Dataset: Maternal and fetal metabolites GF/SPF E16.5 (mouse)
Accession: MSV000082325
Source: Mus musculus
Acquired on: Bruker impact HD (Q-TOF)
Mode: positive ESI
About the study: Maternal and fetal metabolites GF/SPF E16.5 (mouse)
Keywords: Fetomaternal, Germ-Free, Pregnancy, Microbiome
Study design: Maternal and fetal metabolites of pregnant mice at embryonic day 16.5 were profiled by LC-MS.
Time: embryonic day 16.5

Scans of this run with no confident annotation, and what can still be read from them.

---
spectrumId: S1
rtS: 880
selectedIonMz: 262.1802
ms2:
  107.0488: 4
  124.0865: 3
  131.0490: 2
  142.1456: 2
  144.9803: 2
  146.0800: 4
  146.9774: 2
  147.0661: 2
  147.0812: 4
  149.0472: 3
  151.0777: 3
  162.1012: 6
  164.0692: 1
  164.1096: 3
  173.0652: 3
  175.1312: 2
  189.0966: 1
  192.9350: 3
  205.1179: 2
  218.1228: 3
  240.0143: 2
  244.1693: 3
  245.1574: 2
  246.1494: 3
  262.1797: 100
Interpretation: Likely formula C16H23NO2 ([M+H]+, ion C16H24NO2+).

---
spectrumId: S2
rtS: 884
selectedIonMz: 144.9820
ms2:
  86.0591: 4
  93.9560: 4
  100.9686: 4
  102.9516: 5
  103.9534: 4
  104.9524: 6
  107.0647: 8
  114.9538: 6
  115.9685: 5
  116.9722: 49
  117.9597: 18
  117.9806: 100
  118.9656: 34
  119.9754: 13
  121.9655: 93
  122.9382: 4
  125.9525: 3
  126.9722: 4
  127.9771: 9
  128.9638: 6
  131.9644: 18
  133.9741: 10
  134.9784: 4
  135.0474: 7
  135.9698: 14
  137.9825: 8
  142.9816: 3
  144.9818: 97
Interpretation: Likely inorganic or metal-containing ion. (p = 0.80)

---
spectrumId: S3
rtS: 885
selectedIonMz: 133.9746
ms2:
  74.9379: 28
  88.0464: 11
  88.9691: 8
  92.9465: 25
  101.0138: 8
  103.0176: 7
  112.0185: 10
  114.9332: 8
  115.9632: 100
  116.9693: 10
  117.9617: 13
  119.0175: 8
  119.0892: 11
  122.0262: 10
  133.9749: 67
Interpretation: Likely inorganic or metal-containing ion. (p = 0.80)

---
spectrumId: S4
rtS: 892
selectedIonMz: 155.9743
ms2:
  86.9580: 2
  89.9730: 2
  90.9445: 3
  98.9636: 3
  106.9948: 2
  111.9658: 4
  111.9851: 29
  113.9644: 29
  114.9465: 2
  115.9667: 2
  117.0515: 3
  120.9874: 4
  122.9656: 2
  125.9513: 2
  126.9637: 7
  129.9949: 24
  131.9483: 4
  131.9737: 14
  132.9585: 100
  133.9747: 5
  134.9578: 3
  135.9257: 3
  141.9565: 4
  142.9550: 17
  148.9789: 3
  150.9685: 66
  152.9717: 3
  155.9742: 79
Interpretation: Likely inorganic or metal-containing ion. (p = 0.80)

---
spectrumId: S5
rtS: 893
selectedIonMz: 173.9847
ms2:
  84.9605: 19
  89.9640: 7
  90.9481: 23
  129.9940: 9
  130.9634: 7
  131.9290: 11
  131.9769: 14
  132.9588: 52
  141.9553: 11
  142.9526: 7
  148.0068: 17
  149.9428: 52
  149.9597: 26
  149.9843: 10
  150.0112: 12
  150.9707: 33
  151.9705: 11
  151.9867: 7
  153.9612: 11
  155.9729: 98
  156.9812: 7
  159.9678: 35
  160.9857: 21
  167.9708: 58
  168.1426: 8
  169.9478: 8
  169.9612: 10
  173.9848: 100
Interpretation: Tentative composition C5H4NO4S+. This scan alone may not settle the call. Some main peaks are unassigned, so the spectrum may be mixed.

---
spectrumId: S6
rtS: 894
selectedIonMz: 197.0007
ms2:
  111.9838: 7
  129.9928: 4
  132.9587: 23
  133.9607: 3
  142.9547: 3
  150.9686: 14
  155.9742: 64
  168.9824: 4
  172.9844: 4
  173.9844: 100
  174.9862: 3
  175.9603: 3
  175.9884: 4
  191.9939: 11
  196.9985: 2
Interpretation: Likely inorganic or metal-containing ion. (p = 0.80)

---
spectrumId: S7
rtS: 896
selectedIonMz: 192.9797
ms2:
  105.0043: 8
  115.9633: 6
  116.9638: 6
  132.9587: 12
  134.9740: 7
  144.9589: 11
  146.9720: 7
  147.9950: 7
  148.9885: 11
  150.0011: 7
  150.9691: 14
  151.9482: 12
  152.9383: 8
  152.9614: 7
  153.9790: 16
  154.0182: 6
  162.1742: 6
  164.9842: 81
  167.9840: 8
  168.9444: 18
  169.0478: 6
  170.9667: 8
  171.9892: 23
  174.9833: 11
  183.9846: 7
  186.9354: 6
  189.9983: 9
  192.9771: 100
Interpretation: Precursor loses CO to 164.9842, C2H2O to 150.9691, CO2 to 148.9885, C2H4O2 to 132.9587. No formula scored well. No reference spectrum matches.

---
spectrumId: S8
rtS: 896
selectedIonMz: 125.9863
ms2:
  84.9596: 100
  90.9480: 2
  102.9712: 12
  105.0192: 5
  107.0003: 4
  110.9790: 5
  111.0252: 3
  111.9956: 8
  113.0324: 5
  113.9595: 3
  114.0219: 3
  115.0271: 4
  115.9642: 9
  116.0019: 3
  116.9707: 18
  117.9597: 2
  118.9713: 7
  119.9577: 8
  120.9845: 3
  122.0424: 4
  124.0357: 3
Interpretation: Likely inorganic or metal-containing ion. (p = 0.80)

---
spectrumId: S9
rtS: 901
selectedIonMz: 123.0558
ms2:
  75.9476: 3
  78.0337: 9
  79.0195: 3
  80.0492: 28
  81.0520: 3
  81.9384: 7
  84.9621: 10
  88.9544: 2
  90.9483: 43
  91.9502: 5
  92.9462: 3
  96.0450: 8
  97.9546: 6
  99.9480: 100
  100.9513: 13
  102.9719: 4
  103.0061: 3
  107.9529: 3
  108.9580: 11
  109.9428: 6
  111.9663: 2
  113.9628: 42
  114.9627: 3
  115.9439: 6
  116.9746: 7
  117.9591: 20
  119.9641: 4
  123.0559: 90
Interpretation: Tentative composition C6H7N2O+. This scan alone may not settle the call. Some main peaks are unassigned, so the spectrum may be mixed.
